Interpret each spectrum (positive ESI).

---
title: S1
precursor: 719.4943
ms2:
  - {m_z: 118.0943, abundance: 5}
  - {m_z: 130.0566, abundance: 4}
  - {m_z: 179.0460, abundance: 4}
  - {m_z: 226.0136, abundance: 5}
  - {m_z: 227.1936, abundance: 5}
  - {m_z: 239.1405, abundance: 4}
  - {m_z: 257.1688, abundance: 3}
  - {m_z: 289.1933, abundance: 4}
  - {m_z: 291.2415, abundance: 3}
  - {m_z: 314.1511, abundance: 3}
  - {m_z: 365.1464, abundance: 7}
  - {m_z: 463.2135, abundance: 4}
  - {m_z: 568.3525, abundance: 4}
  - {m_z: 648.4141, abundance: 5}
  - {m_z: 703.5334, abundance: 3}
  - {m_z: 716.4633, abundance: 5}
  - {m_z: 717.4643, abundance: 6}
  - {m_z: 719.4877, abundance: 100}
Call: Ion formula probably C36H72NaO12+. Another ion of the same compound would help confirm this. tR 7.6 min.

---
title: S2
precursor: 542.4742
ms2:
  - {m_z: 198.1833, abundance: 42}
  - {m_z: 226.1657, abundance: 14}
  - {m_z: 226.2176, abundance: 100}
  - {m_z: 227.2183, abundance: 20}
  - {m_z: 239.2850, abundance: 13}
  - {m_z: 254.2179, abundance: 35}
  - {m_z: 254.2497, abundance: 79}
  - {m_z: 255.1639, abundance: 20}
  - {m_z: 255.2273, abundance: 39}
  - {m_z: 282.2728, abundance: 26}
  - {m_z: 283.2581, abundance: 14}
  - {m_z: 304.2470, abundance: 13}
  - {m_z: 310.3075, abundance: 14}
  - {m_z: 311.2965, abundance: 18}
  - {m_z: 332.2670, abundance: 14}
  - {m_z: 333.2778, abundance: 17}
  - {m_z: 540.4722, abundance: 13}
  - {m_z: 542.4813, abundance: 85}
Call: Ion formula probably C32H64NO5+. This scan alone may not settle the call. Confidence 0.85. tR 9.1 min.
Peak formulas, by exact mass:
- m/z 198.1833 C12H24NO+
- m/z 226.2176 C14H28NO+
- m/z 254.2497 C16H32NO+
- m/z 304.2470 C16H34NO4+
- m/z 310.3075 C20H40NO+
- m/z 311.2965 C20H39O2+
- m/z 542.4813 precursor

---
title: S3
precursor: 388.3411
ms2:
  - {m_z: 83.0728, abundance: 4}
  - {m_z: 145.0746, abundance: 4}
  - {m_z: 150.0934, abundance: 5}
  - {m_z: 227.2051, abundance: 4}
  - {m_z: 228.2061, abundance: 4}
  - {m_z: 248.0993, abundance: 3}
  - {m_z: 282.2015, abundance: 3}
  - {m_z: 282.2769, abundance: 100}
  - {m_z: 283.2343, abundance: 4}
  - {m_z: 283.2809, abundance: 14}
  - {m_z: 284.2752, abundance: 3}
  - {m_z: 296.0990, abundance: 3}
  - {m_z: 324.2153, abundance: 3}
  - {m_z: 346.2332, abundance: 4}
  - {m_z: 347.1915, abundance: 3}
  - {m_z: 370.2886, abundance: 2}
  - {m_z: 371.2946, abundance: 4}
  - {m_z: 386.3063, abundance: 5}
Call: Tentatively the lipid Cer 22:0;O3 (C22H45NO4, [M+H]+). Confidence 0.54. tR 6.8 min.
Peak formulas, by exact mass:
- m/z 282.2769 C18H36NO+

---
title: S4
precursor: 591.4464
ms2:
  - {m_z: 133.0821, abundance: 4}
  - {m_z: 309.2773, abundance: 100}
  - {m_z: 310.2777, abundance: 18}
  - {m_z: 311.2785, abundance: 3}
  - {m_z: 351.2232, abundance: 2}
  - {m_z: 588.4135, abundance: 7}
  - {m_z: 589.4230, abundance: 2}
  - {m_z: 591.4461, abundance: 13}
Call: Ion C32H63O9+, likely [M+H]+ of C32H62O9; structure open. Likely class: Fatty Acyls. Confidence 0.79. tR 7.7 min.
Ranked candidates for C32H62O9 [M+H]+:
- CCCCCCCCC=CCCCCCCCC(=O)OCCOCCOCCOCCOCCOCCOCCO (in silico) 0.18
- something else 0.82
Peak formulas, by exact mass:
- m/z 309.2773 C20H37O2+
- m/z 591.4461 precursor

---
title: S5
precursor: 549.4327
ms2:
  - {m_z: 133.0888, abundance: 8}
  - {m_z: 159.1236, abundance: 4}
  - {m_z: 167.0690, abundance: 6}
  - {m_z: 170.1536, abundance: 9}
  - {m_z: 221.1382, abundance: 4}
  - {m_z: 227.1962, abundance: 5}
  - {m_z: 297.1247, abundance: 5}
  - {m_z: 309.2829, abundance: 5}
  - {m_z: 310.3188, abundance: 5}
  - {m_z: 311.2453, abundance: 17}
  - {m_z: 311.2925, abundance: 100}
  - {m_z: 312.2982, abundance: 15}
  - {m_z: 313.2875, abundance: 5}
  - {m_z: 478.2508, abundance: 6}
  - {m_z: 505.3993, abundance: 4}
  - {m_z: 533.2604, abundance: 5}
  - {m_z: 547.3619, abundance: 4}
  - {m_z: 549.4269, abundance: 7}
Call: Ion formula probably C30H61O8+. Another ion of the same compound would help confirm this. Confidence 0.85. tR 8.2 min.
Peak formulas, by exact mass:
- m/z 167.0690 C9H11O3+
- m/z 311.2925 C20H39O2+

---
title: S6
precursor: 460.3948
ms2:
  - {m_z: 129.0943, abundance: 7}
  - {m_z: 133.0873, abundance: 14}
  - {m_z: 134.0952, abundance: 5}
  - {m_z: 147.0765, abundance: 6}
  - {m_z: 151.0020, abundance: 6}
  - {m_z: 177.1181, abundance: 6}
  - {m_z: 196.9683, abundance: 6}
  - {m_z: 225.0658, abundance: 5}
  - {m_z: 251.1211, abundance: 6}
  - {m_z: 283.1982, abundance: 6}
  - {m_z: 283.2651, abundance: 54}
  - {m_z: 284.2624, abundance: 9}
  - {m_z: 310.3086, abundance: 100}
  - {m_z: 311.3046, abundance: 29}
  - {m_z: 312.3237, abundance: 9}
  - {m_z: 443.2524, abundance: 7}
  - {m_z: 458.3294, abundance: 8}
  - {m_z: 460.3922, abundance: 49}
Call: [M+H]+ of C26H53NO5; a weak lead is CCCCCCCCCCCCCCCCCC(=O)NCCOCCOCCOCCO or something close to it. Likely class: Carboxylic acids and derivatives. This scan alone may not settle the call. Confidence 0.54. tR 7.4 min.
Ranked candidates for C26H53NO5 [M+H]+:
- CCCCCCCCCCCCCCCCCC(=O)NCCOCCOCCOCCO 0.54
- something else 0.46
Peak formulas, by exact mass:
- m/z 134.0952 C9H12N+
- m/z 283.2651 C18H35O2+
- m/z 310.3086 C20H40NO+
- m/z 312.3237 C20H42NO+

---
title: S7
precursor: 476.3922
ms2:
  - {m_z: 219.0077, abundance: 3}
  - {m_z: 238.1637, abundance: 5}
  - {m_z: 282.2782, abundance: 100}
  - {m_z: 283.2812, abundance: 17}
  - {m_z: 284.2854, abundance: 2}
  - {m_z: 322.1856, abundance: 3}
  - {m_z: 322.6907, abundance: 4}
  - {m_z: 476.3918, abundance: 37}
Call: Tentative formulas, best first: C26H54NO6+ (56% of fragment height). Assuming C26H54NO6+: fragments: 282.2782 C18H36NO+, 238.1637 C10H24NO5+. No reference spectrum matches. tR 6.7 min.

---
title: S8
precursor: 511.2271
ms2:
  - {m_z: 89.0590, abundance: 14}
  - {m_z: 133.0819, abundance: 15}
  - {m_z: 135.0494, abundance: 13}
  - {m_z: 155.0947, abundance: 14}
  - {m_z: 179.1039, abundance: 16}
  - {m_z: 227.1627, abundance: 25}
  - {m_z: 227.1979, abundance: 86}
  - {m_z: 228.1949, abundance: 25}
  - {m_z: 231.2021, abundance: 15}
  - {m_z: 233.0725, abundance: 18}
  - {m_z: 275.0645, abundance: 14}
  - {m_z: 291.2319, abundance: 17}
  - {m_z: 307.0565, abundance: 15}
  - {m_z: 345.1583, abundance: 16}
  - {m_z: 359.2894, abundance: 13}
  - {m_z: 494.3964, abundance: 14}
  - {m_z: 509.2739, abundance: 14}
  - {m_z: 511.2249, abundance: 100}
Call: By mass alone: 89.0590 C4H9O2+. Commonly read as 89.0590 (polyethylene glycol unit), though other structures fit. Formula: undetermined. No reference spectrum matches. tR 6.7 min.

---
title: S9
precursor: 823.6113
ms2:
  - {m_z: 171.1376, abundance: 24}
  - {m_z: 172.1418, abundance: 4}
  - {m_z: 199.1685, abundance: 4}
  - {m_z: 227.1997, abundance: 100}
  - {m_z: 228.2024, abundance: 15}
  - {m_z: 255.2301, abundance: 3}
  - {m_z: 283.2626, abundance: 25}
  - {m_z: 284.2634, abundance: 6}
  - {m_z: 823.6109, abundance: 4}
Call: Ion formula probably C44H87O13+. Another ion of the same compound would help confirm this. Confidence 0.50. tR 9.0 min.
Peak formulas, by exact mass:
- m/z 171.1376 C10H19O2+
- m/z 199.1685 C12H23O2+
- m/z 227.1997 C14H27O2+
- m/z 283.2626 C18H35O2+
- m/z 823.6109 precursor

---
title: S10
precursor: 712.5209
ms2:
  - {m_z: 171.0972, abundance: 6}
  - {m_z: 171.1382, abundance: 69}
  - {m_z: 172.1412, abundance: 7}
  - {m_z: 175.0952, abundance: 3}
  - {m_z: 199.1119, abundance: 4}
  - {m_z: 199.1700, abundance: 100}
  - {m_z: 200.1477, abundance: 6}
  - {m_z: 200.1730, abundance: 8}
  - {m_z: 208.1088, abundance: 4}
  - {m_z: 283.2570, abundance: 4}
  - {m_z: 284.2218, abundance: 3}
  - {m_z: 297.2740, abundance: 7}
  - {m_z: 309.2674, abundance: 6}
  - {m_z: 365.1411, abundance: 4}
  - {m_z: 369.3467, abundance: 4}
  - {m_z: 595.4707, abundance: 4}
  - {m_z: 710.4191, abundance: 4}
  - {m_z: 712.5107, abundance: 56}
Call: [M+NH4]+ of C36H70O12; best candidate, uncertain: CCCCCCCCCC(=O)OCCOCCOCCOCCOCCOCCOCCOCCOCCOC(=O)CCCCCCC. Confidence 0.61. tR 7.7 min.
Ranked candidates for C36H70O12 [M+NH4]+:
- CCCCCCCCCC(=O)OCCOCCOCCOCCOCCOCCOCCOCCOCCOC(=O)CCCCCCC 0.61
- CCCCCCCCCC(=O)OCCOCCOCCOCCOCCOCCOCCOCCOCCOC(=O)C(CC)CCCC 0.14
- CCCCCCCCCCCC(=O)OCCOCCOCCOCCOCCOCCOCCOCCOCCOC(=O)CCCCC 0.03
- something else 0.22
Peak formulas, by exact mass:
- m/z 171.1382 C10H19O2+
- m/z 199.1119 C14H15O+
- m/z 199.1700 C12H23O2+

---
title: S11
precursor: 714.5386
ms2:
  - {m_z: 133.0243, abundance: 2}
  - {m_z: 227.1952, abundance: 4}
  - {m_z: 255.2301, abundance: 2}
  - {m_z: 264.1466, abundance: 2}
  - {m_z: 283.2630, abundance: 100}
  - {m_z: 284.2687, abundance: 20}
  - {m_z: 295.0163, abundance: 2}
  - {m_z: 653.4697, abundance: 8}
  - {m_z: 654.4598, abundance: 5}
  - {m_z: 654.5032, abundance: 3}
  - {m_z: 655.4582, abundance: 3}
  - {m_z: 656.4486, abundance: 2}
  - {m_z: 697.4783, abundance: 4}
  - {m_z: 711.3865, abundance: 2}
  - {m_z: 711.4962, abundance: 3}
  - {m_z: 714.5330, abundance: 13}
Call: [M+NH4]+ of C36H72O12; a weak lead is CCCCCCCCCCCCCCCC(=O)OCCOCCOCCOCCOCCOCCOCCOCCOCCOCCO or something close to it. Likely class: Fatty Acyls. Confidence 0.67. tR 7.5 min.
Ranked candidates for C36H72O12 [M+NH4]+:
- CCCCCCCCCCCCCCCC(=O)OCCOCCOCCOCCOCCOCCOCCOCCOCCOCCO 0.67
- something else 0.33
Peak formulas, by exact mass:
- m/z 283.2630 C18H35O2+
- m/z 714.5330 precursor

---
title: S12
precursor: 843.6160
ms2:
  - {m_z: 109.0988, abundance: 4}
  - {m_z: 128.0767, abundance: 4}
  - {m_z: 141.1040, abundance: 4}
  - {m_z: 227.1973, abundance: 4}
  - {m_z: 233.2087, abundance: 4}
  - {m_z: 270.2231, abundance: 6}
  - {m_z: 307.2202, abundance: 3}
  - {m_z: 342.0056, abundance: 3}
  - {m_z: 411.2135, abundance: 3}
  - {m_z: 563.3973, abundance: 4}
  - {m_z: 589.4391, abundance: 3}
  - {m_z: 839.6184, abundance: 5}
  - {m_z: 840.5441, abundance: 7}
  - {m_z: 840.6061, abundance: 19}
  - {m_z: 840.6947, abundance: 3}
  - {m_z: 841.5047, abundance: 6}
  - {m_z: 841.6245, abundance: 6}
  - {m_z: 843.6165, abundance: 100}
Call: By mass alone: 141.1040 C7H13N2O+. Formula: undetermined. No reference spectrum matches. tR 9.6 min.

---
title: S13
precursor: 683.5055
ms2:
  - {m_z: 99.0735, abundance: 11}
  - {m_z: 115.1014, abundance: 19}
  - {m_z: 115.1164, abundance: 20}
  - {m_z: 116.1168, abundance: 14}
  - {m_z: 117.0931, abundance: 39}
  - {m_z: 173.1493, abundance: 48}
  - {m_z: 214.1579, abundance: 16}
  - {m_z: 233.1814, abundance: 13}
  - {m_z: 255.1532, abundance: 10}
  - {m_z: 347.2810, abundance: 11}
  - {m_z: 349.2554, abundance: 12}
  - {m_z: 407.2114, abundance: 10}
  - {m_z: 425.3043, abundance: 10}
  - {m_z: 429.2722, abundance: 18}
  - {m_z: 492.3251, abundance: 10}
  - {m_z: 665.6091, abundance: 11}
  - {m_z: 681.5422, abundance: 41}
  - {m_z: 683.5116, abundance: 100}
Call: By mass alone: 116.1168 C5H14N3+. Formula: undetermined. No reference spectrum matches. tR 9.3 min.

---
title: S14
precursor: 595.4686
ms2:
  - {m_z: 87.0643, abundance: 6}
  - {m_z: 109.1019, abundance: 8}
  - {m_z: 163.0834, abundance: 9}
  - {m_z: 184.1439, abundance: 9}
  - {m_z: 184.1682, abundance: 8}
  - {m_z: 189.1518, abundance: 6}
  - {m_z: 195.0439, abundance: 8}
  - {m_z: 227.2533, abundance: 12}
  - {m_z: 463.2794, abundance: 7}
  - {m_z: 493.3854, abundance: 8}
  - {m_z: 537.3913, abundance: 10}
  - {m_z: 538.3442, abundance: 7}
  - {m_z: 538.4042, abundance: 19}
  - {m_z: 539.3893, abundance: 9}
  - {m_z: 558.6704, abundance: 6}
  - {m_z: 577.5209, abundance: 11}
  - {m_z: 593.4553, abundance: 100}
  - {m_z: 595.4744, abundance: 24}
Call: Ion formula probably C32H65O9+. What was isolated is the M+2 isotope of that ion. tR 8.0 min.

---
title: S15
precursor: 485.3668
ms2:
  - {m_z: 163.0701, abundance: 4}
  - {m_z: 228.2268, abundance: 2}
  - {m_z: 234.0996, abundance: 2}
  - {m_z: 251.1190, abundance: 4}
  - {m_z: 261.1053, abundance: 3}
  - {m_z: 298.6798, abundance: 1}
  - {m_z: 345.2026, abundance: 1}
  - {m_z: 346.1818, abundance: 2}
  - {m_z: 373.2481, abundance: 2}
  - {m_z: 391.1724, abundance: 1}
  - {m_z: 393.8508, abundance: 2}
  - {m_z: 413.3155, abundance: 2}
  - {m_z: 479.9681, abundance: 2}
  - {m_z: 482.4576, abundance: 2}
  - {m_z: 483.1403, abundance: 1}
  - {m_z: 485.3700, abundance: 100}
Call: Ion formula C26H55NaO4P+; adduct and structure open. Another ion of the same compound would help confirm this. tR 9.6 min.

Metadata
Sample origin: Homo sapiens
Acquired on: maXis
Study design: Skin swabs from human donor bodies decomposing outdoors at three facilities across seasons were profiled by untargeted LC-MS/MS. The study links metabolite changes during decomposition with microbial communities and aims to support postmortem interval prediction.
Material: skin swab
Method: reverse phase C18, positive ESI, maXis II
Treatment: decomposition of donor body outdoors
Clinical group: deceased
Extract: 80% methanol
Dataset: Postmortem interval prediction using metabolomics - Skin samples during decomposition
